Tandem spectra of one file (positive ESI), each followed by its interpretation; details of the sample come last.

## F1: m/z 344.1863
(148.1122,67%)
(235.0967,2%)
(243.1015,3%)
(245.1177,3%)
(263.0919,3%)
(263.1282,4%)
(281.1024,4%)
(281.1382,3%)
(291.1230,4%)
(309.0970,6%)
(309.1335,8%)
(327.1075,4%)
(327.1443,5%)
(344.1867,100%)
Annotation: Fragments with one fitting formula: 148.1122 C10H14N+. Eluted at 4.2 min.

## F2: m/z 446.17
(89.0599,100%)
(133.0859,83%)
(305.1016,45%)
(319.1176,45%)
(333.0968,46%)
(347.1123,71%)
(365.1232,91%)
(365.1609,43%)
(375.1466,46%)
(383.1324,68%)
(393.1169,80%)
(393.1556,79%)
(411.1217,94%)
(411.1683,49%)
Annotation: Fragments with one fitting formula: 133.0859 C6H13O3+, 89.0599 C4H9O2+. Eluted at 4.2 min.

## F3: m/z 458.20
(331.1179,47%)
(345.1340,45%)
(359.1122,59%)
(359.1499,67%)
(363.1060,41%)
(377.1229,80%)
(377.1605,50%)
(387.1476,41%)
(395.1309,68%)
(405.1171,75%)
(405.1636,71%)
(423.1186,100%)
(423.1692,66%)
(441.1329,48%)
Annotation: Unknown. Eluted at 4.2 min.

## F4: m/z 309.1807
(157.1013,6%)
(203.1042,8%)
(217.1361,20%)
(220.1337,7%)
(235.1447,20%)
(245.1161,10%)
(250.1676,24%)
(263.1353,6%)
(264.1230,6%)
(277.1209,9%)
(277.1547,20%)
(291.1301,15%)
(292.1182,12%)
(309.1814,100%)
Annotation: Fragments with one fitting formula: 157.1013 C12H13+. Eluted at 4.2 min.

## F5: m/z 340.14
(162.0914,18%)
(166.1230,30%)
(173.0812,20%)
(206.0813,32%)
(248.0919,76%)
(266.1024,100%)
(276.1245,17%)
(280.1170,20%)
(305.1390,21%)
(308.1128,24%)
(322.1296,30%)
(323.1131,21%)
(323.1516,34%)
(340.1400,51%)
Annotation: Fragments with one fitting formula: 173.0812 C8H13O4+, 166.1230 C10H16NO+. Eluted at 4.3 min.

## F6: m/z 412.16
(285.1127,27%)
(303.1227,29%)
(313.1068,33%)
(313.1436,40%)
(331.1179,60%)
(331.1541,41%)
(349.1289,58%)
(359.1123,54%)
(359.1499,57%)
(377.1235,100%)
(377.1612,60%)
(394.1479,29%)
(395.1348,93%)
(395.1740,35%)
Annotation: Unassigned. Eluted at 4.3 min.

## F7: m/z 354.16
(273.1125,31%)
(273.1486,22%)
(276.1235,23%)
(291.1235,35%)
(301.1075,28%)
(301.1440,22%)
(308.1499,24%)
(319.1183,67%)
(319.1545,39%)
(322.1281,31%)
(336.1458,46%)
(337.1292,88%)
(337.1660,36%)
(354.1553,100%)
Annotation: Probably not a sample metabolite as such: calcium adduct ion, CaC16H28NO5+. Eluted at 4.3 min.

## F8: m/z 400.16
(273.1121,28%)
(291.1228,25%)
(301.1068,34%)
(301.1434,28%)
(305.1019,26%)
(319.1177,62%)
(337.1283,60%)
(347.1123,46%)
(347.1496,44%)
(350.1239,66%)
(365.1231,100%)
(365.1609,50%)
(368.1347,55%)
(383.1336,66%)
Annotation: Not annotated. Eluted at 4.3 min.

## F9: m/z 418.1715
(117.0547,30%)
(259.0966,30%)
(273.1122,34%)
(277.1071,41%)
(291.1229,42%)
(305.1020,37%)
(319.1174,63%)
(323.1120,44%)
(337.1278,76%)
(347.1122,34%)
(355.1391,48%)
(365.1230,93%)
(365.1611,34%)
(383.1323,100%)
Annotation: Fragments with one fitting formula: 117.0547 C5H9O3+. Eluted at 4.3 min.

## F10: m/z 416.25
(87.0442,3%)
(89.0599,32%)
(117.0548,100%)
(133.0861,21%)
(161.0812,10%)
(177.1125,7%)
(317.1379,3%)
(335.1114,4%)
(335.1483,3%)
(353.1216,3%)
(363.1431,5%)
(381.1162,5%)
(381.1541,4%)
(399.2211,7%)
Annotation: Fragments with one fitting formula: 161.0812 C7H13O4+, 133.0861 C6H13O3+, 117.0548 C5H9O3+, 89.0599 C4H9O2+. Eluted at 4.3 min.

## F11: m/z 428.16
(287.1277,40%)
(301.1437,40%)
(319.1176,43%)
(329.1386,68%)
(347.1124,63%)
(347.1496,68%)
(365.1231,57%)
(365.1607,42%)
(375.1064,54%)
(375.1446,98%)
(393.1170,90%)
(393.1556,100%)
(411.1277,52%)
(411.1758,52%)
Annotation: Reads as metal adduct ion. Eluted at 4.3 min.

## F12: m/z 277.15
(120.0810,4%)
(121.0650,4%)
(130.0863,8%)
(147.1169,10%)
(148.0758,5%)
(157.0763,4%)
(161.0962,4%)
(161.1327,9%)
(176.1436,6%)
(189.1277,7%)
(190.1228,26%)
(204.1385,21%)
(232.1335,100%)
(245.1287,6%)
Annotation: Fragments with one fitting formula: 130.0863 C6H12NO2+. Eluted at 4.3 min.

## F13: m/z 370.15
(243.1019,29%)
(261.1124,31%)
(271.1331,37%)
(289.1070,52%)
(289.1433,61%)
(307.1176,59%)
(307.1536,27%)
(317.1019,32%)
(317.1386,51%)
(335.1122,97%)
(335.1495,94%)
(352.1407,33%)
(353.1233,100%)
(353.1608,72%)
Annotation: No annotation. Eluted at 4.4 min.

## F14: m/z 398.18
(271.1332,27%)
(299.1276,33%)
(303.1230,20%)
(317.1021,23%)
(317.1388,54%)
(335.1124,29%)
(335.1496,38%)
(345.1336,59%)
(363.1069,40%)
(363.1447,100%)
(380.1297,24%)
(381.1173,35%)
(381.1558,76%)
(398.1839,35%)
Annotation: Unknown. Eluted at 4.4 min.

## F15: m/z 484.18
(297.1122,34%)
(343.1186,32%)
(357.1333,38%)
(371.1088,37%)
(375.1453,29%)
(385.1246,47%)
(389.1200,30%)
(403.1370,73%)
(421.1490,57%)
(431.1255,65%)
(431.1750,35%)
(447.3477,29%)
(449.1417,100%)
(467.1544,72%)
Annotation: No annotation. Eluted at 4.4 min.

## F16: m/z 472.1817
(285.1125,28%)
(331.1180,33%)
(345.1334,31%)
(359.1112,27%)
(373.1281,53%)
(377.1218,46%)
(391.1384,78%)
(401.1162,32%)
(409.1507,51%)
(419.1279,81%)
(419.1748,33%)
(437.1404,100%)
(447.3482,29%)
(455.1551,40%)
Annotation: Not annotated. Eluted at 4.4 min.

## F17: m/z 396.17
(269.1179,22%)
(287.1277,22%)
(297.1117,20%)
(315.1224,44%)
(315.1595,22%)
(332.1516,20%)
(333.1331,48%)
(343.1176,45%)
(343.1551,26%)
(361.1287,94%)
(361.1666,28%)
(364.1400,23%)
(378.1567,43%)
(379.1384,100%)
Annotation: Reads as metal adduct ion. Eluted at 4.4 min.

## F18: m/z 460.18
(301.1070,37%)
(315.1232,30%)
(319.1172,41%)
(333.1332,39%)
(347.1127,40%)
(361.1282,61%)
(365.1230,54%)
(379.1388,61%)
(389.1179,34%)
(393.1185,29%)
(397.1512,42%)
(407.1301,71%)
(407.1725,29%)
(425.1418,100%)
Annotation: Unknown. Eluted at 4.4 min.

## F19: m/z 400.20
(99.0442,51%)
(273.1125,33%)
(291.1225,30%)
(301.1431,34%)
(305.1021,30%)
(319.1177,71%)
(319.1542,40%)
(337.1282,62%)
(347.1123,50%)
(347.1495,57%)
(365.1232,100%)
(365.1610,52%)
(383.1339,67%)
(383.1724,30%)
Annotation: Fragments with one fitting formula: 99.0442 C5H7O2+. Eluted at 4.5 min.

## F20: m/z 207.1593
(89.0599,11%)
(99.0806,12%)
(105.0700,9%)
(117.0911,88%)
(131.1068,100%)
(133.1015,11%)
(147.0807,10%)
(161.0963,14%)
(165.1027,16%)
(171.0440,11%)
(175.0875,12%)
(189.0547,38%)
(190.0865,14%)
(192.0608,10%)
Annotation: Fragments with one fitting formula: 131.1068 C7H15O2+, 117.0911 C6H13O2+, 89.0599 C4H9O2+. Eluted at 4.5 min.

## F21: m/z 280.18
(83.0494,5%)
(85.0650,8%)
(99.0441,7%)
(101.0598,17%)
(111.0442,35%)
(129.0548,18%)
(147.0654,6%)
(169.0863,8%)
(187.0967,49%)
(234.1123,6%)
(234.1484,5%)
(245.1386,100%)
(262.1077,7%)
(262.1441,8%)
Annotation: Fragments with one fitting formula: 101.0598 C5H9O2+, 85.0650 C5H9O+. Eluted at 4.5 min.

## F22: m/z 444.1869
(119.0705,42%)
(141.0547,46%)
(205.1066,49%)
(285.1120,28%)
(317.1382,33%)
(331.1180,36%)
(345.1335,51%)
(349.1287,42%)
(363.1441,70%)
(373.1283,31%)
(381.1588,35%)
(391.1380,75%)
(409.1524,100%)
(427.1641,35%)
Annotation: Fragments with one fitting formula: 141.0547 C7H9O3+, 119.0705 C5H11O3+. Eluted at 4.5 min.

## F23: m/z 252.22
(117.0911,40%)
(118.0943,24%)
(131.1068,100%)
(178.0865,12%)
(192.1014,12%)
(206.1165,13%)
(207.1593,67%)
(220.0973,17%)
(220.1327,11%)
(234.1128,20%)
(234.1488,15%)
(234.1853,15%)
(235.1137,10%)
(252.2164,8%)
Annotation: Unknown. Eluted at 4.5 min.

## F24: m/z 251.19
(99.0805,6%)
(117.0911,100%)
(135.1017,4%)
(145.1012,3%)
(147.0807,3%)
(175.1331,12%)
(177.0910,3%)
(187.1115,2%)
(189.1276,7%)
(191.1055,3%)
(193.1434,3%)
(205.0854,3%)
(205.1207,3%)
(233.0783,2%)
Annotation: Unknown. Eluted at 4.5 min.

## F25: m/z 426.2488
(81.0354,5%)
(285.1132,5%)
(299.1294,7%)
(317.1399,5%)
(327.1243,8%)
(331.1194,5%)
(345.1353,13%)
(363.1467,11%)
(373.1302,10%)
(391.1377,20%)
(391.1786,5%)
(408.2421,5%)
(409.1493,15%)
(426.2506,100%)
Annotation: No confident match or formula. Eluted at 4.6 min.

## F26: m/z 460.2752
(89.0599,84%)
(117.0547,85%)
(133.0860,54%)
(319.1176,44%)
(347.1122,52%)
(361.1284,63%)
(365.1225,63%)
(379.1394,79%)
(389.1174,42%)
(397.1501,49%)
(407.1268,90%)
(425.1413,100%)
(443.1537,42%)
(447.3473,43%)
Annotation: Fragments with one fitting formula: 133.0860 C6H13O3+, 117.0547 C5H9O3+, 89.0599 C4H9O2+. Eluted at 4.6 min.

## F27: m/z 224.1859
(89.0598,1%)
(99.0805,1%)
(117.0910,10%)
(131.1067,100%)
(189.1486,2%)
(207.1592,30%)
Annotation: No annotation. Eluted at 4.6 min.

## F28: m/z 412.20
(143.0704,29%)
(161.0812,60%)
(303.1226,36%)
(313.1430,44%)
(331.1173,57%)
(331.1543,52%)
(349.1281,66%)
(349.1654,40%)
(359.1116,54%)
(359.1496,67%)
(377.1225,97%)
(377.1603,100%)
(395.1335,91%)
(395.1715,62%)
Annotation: Fragments with one fitting formula: 161.0812 C7H13O4+, 143.0704 C7H11O3+. Eluted at 4.6 min.

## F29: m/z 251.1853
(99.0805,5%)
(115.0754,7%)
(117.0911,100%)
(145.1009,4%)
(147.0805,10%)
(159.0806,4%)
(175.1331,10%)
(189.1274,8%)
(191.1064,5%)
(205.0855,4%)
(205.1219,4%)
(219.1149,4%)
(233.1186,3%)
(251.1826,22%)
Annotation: Fragments with one fitting formula: 117.0911 C6H13O2+. Eluted at 4.6 min.

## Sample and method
Source given for the study: environmental samples
Acquired on: Q Exactive
Extract: solid-phase extraction (PPL)
Setting: coral reef, Moorea
Material: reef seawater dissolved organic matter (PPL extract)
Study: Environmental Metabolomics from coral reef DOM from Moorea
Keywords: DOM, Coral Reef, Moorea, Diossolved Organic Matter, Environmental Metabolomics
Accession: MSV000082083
